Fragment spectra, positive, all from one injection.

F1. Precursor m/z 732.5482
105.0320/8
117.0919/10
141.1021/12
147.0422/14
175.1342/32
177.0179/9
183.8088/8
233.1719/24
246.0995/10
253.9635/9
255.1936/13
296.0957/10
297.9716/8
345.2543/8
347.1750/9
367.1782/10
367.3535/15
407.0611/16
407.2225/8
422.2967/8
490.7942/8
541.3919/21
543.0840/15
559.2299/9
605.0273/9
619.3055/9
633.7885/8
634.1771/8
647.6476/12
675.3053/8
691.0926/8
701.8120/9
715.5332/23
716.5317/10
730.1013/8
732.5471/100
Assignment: Tentative composition C36H78NO13+. A better scan would help confirm this. It comes off at 5.4 min.

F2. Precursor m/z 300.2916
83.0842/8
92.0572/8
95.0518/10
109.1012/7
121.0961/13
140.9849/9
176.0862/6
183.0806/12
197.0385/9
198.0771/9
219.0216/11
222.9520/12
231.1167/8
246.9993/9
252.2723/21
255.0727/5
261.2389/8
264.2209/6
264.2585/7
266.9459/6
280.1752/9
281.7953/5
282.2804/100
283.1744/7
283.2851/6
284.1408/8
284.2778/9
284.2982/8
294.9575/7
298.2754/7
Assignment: Ion C18H38NO2+, likely [M+H]+ of C18H37NO2; structure open. It comes off at 5.5 min.
Assigned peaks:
- 109.1012 = C8H13+ loss of C10H25NO2
- 282.2804 = C18H36NO+ loss of H2O

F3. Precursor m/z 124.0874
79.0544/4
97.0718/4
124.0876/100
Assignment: Composition C6H10N3+; not identified further. A better scan would help confirm this. It comes off at 5.6 min.

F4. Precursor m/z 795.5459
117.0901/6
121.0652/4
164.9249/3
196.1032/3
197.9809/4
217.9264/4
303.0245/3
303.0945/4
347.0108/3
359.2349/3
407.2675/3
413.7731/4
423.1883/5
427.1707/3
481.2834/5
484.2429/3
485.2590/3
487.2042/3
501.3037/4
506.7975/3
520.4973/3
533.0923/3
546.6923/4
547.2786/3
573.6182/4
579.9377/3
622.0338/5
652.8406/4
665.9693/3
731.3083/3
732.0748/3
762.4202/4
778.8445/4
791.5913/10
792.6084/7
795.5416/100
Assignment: Tentative composition C39H80NaO14+. This ion alone may not settle the call. It comes off at 5.6 min.

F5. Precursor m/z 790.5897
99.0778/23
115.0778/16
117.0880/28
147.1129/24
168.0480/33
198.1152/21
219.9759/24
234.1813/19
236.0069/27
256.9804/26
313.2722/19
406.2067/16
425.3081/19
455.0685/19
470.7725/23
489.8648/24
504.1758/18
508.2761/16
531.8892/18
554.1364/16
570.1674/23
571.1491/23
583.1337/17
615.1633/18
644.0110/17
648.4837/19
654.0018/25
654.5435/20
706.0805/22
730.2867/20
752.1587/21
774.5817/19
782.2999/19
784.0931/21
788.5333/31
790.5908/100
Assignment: Tentative composition C39H84NO14+. This ion alone may not settle the call. Much of the strong signal is not assigned to this ion. It comes off at 5.7 min.

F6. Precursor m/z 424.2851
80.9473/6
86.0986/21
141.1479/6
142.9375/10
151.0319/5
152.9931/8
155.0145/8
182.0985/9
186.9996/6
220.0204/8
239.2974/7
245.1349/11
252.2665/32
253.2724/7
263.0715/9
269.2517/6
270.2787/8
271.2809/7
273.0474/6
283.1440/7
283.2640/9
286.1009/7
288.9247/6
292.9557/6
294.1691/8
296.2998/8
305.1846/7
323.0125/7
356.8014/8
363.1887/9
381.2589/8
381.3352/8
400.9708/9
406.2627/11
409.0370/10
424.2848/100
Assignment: Tentative composition C20H43NO6P+. A better scan would help confirm this. It comes off at 5.8 min.

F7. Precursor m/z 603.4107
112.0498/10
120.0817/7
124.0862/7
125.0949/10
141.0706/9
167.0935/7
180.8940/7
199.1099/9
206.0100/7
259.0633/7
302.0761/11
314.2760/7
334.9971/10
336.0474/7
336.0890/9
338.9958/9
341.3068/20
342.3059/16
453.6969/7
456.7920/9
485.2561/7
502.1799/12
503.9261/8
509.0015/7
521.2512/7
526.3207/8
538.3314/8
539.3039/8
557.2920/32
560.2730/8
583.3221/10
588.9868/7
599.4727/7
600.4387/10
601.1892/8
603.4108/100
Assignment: Small ions: 141.0706 C11H9+, 120.0817 C8H10N+, 112.0498 C4H6N3O+. Possible markers: 120.0817 (phenylalanine immonium). It comes off at 5.8 min.

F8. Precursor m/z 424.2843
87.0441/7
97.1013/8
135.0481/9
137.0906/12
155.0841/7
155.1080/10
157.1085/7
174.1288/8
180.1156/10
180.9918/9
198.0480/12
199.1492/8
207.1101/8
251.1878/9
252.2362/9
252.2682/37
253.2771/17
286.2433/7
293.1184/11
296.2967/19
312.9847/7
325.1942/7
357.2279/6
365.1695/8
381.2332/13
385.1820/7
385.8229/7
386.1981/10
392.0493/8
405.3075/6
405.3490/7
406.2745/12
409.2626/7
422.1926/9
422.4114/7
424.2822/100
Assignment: Tentative composition C20H43NO6P+. A better scan would help confirm this. It comes off at 5.8 min.

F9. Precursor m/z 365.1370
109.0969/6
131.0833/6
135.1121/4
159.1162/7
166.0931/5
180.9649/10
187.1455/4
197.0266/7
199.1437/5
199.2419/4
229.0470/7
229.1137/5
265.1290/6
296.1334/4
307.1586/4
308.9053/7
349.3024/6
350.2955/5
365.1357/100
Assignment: Composition C20H22NaO5+; not identified further. This ion alone may not settle the call. It comes off at 5.8 min.

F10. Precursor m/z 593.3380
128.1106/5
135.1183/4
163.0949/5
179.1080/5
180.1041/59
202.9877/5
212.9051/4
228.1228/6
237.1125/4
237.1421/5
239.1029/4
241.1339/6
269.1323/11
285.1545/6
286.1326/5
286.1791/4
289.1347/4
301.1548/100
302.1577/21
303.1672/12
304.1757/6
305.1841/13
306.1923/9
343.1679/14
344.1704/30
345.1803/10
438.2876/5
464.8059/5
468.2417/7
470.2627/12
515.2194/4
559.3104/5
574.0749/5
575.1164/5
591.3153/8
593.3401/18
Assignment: Ion C33H45N4O6+, likely [M+H]+ of C33H44N4O6; structure open. A better scan would help confirm this. It comes off at 5.9 min.
Assigned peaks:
- 179.1080 = C11H15O2+
- 228.1228 = C11H18NO4+
- 239.1029 = C11H15N2O4+
- 241.1339 = C15H17N2O+
- 269.1323 = C21H17+
- 285.1545 = C12H21N4O4+
- 286.1326 = C19H16N3+
- 286.1791 = C18H24NO2+
- 289.1347 = C19H17N2O+
- 301.1548 = C17H21N2O3+
- 303.1672 = C12H23N4O5+
- 304.1757 = C14H26NO6+
- 306.1923 = C14H28NO6+
- 345.1803 = C19H25N2O4+
- 470.2627 = C26H36N3O5+ loss of C7H9NO
- 593.3401 = C33H45N4O6+ precursor
Candidates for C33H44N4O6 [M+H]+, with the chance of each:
- 27% CCC1=C(C)C(Cc2[nH]c(Cc3[nH]c(CC4NC(=O)C(C)C4CC)c(C)c3CCC(=O)O)c(CCC(=O)O)c2C)=NC1=O
- 5% CCC1=C(C)C(Cc2[nH]c(Cc3[nH]c(CC4NC(=O)C(CC)=C4C)c(C)c3CCC(=O)O)c(CCC(=O)O)c2C)NC1=O
- 68% not listed

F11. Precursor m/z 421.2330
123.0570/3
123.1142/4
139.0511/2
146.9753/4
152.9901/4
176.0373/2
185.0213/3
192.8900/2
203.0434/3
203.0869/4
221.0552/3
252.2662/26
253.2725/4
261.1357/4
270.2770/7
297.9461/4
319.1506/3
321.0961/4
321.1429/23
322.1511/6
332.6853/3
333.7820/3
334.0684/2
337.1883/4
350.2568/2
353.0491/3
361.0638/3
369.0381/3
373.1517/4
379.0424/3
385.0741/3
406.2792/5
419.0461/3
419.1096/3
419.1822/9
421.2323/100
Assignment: Tentative composition C18H39NaO7P+. It comes off at 5.9 min.

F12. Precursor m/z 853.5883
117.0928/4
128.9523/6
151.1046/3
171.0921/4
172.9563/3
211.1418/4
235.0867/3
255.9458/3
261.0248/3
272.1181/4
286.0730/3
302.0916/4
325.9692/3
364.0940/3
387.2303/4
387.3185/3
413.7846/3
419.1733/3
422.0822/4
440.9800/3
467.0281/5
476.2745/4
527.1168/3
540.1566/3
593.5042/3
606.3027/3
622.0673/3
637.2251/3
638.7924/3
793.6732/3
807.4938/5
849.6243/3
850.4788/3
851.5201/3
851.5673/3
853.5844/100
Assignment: Composition C42H86NaO15+; not identified further. This ion alone may not settle the call. It comes off at 5.9 min.

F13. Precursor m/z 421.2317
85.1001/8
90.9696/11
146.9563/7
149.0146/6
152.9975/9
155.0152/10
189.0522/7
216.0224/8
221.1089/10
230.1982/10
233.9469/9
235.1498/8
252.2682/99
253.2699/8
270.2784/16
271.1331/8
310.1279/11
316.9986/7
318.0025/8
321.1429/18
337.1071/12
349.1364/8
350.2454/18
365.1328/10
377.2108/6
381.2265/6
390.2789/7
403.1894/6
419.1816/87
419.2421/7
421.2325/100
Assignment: Composition C18H39NaO7P+; not identified further. A better scan would help confirm this. It comes off at 6.0 min.

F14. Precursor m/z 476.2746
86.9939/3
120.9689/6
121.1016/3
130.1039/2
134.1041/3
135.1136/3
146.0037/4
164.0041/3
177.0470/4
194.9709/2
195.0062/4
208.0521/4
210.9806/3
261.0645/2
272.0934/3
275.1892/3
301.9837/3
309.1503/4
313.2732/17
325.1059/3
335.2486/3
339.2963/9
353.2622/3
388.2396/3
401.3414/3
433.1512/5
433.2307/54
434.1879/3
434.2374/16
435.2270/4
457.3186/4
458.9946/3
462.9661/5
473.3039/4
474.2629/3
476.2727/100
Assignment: Likely the lipid LPE 16:0 (C21H44NO7P, [M+Na]+). It comes off at 6.0 min.
Assigned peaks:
- 120.9689 = C2H2O4P+
- 121.1016 = C9H13+
- 313.2732 = C19H37O3+ loss of C2H7NNaO4P
- 433.2307 = C19H39NaO7P+ loss of C2H5N
- 476.2727 = C21H44NNaO7P+ precursor

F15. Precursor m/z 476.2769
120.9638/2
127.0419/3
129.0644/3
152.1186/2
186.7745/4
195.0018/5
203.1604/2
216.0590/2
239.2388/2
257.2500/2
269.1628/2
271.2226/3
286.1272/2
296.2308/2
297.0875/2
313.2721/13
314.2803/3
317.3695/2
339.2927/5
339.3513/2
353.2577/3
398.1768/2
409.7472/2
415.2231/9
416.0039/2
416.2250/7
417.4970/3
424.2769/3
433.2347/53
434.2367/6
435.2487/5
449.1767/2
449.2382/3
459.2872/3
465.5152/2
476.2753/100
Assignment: Tentatively the lipid LPE 16:0 (C21H44NO7P, [M+Na]+). It comes off at 6.0 min.
Assigned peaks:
- 195.0018 = C3H9NaO6P+
- 239.2388 = C16H31O+
- 313.2721 = C19H37O3+ loss of C2H7NNaO4P
- 415.2231 = C19H37NaO6P+ loss of C2H7NO
- 433.2347 = C19H39NaO7P+ loss of C2H5N
- 476.2753 = C21H44NNaO7P+ precursor

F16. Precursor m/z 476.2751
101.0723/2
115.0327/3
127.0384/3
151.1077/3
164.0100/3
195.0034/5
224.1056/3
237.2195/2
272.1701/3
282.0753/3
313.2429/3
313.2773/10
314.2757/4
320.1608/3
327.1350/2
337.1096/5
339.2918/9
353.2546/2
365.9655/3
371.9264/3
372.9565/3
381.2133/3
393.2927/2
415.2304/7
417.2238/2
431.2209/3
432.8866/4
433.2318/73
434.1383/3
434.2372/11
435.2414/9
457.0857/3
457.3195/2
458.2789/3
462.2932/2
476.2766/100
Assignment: Likely the lipid LPE 16:0 (C21H44NO7P, [M+Na]+). It comes off at 6.0 min.
Assigned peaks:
- 127.0384 = C6H7O3+
- 195.0034 = C3H9NaO6P+
- 433.2318 = C19H39NaO7P+ loss of C2H5N
- 476.2766 = C21H44NNaO7P+ precursor

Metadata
Source: Homo sapiens
Mass spectrometer: impact
Run details: method: C18 reverse phase, ESI positive, Maxis Impact HD; extract: ethanol-water (9:1); clinical group: healthy; time: day 24; material: feces
Title: Malawi Legume Study
